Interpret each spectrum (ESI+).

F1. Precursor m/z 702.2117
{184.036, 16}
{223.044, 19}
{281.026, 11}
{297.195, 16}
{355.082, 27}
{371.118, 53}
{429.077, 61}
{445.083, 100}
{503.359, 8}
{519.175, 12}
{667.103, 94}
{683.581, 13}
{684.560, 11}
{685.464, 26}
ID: Reads as siloxane background ion. This scan alone may not settle the call. Confidence 0.93. RT = 12.2 min

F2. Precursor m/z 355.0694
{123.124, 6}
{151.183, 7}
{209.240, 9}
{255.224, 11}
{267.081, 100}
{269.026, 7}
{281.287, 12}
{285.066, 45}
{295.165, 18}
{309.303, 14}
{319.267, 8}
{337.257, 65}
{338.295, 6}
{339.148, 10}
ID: Reads as siloxane background ion. This scan alone may not settle the call. Confidence 0.93. RT = 12.2 min

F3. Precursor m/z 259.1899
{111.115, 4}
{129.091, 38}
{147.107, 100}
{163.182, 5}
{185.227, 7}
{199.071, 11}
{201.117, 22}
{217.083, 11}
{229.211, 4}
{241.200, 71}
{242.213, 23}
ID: Best ion formula, uncertain: C14H27O4+. Much of the strong signal is not assigned to this ion. RT = 12.3 min

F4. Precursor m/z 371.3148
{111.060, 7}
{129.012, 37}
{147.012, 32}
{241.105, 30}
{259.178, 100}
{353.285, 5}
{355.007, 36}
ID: Ion formula C22H43O4+; adduct and structure open. This scan alone may not settle the call. Much of the strong signal is not assigned to this ion. RT = 12.3 min

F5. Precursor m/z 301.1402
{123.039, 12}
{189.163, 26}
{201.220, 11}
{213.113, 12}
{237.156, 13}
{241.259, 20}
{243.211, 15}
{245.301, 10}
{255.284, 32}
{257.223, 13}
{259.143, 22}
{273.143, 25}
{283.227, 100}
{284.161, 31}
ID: Best ion formula, uncertain: C16H22NaO4+. This scan alone may not settle the call. Much of the strong signal is not assigned to this ion. RT = 12.3 min

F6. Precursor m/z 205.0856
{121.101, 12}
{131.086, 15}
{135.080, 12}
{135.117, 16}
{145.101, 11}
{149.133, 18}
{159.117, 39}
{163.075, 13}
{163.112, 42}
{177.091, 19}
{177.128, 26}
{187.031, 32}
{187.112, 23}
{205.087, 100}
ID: Best ion formula, uncertain: C12H13O3+. RT = 12.3 min

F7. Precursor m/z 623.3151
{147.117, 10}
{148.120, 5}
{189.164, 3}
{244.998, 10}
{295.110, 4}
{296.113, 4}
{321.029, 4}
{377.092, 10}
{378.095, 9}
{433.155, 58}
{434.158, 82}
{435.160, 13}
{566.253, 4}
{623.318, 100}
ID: Best ion formula, uncertain: C33H51O7P2+. What was isolated is the M+2 isotope of that ion. RT = 12.4 min

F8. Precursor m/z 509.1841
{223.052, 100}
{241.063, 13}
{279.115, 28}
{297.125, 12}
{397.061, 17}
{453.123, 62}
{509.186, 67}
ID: Reads as metal adduct ion. Confidence 0.66. RT = 12.4 min

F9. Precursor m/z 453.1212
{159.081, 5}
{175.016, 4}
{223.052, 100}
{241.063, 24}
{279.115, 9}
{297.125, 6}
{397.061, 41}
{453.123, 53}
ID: Precursor loses C4H8 to 397.061. Tentative formulas, best first: C21H27O7P2+ (100% of fragment height). RT = 12.5 min

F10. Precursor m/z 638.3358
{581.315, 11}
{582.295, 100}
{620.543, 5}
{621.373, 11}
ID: Best ion formula, uncertain: C33H54NO7P2+. This ion alone may not settle the call. RT = 12.7 min

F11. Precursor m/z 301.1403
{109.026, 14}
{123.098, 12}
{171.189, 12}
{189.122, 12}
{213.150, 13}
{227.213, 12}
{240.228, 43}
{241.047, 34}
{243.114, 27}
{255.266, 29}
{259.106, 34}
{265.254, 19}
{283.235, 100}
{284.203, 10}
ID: Ion formula C16H22NaO4+; adduct and structure open. This ion alone may not settle the call. Much of the strong signal is not assigned to this ion. RT = 12.7 min

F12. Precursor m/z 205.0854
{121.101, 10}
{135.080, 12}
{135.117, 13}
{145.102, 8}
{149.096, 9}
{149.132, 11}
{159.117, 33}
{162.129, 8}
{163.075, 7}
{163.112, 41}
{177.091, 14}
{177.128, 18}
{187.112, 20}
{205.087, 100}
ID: Best ion formula, uncertain: C12H13O3+. This scan alone may not settle the call. RT = 12.7 min

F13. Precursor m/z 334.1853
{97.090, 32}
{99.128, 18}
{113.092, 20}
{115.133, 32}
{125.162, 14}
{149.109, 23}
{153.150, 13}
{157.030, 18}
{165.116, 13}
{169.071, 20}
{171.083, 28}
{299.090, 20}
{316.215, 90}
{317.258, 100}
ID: Ion formula C15H28NO7+; adduct and structure open. This scan alone may not settle the call. Much of the strong signal is not assigned to this ion. RT = 12.7 min

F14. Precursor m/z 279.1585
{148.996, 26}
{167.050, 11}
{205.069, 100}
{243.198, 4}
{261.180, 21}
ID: Ion formula C16H23O4+; adduct and structure open. This scan alone may not settle the call. Much of the strong signal is not assigned to this ion. RT = 12.8 min

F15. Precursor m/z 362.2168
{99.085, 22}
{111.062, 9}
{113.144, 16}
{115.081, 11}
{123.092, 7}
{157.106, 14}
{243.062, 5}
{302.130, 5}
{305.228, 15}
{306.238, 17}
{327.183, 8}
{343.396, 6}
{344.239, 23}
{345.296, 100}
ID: Ion formula C17H32NO7+; adduct and structure open. This scan alone may not settle the call. Much of the strong signal is not assigned to this ion. RT = 12.8 min

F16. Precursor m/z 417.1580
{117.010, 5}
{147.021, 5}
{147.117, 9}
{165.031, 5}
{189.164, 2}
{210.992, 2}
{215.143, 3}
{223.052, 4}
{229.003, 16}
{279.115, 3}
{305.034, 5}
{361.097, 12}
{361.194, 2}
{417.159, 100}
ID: [M+H]+ of C19H30O6P2; best candidate, uncertain: CC(C)(C)c1ccc(OP2OCC3(COP(O)OC3)CO2)c(C(C)(C)C)c1. Confidence 0.58. RT = 12.9 min.
Assigned peaks: 147.021 C5H8O3P+; 147.117 C11H15+; 189.164 C14H21+; 210.992 C5H9O5P2+; 215.143 C15H19O+; 223.052 C11H12O3P+ loss of C8H19O3P; 229.003 C5H11O6P2+ loss of C14H20; 279.115 C15H20O3P+ loss of C4H11O3P; 305.034 C11H15O6P2+ loss of C8H16; 361.097 C15H23O6P2+ loss of C4H8; 417.159 precursor
Structure candidates for C19H30O6P2 [M+H]+, most likely first: 58% CC(C)(C)c1ccc(OP2OCC3(COP(O)OC3)CO2)c(C(C)(C)C)c1; 42% none of these

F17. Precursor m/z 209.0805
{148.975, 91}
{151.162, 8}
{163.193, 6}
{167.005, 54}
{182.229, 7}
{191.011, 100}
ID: Best ion formula, uncertain: C11H13O4+. This scan alone may not settle the call. Much of the strong signal is not assigned to this ion. RT = 13.1 min

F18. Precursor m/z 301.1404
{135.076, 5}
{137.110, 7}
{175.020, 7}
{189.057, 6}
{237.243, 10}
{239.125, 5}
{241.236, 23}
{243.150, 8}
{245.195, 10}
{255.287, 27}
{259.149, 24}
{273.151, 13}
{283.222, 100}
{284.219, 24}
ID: Ion formula C16H22NaO4+; adduct and structure open. This ion alone may not settle the call. Much of the strong signal is not assigned to this ion. RT = 13.1 min

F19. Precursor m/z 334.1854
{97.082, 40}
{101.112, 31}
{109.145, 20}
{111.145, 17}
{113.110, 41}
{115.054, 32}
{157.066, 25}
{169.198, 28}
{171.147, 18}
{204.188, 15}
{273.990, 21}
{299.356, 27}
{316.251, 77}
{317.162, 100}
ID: Ion formula C15H28NO7+; adduct and structure open. This scan alone may not settle the call. Much of the strong signal is not assigned to this ion. RT = 13.1 min

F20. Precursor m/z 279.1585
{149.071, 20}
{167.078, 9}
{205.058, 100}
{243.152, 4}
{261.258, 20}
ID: Ion formula C16H23O4+; adduct and structure open. This scan alone may not settle the call. Much of the strong signal is not assigned to this ion. RT = 13.2 min

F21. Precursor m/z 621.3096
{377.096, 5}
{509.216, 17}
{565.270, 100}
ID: Ion formula C33H51O7P2+; adduct and structure open. This scan alone may not settle the call. Much of the strong signal is not assigned to this ion. RT = 13.2 min

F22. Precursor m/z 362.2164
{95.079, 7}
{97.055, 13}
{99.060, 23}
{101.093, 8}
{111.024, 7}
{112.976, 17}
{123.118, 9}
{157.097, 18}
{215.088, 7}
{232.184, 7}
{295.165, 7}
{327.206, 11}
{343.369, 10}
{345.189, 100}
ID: Ion formula C17H32NO7+; adduct and structure open. This scan alone may not settle the call. RT = 13.2 min

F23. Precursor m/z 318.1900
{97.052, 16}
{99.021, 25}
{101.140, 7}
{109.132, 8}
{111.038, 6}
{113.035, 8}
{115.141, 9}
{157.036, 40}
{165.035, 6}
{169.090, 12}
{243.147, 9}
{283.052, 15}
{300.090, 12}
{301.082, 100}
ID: Ion formula C15H28NO6+; adduct and structure open. This scan alone may not settle the call. Much of the strong signal is not assigned to this ion. RT = 13.2 min

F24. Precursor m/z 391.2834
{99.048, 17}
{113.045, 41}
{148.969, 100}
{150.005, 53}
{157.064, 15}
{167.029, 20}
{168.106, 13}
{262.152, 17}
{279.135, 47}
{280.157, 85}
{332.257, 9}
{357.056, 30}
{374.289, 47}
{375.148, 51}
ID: Best ion formula, uncertain: C24H39O4+. Much of the strong signal is not assigned to this ion. RT = 13.2 min

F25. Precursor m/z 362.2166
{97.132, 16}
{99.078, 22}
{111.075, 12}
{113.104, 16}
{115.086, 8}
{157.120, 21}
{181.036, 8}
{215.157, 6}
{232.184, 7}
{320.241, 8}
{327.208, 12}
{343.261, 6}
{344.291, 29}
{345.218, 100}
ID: Ion formula C17H32NO7+; adduct and structure open. This scan alone may not settle the call. RT = 13.6 min

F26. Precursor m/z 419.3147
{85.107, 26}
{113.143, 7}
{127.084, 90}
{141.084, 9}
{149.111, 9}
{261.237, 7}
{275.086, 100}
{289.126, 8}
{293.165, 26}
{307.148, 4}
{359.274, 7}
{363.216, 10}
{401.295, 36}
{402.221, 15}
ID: Ion formula C26H43O4+; adduct and structure open. This scan alone may not settle the call. Much of the strong signal is not assigned to this ion. RT = 13.6 min

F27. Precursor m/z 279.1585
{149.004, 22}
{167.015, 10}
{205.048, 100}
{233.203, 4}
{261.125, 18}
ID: Ion formula C16H23O4+; adduct and structure open. This scan alone may not settle the call. Much of the strong signal is not assigned to this ion. RT = 13.7 min

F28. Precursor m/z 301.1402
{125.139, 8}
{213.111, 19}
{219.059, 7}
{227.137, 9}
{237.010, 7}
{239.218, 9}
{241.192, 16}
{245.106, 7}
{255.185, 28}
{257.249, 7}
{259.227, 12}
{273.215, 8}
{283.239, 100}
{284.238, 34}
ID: Best ion formula, uncertain: C16H22NaO4+. This scan alone may not settle the call. Much of the strong signal is not assigned to this ion. RT = 13.7 min

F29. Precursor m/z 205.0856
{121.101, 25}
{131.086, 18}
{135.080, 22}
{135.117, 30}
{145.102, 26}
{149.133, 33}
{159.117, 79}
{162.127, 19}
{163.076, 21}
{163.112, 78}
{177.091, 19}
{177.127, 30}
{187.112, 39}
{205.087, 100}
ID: Best ion formula, uncertain: C12H13O3+. This scan alone may not settle the call. RT = 13.8 min

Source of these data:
Organism or sample type: Homo sapiens
MS platform: LTQ Orbitrap Velos
Preparation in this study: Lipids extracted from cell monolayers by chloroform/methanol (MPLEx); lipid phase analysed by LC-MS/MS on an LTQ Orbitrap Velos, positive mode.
Material: hepatocarcinoma cell line cells
Time: 48 h
Extract: chloroform/methanol lipid phase (MPLEx)
Method: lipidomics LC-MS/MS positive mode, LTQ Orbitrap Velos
Treatment: mock infection (no virus)
Data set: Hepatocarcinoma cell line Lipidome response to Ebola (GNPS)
Keywords: omics, lipidomics, Ebola
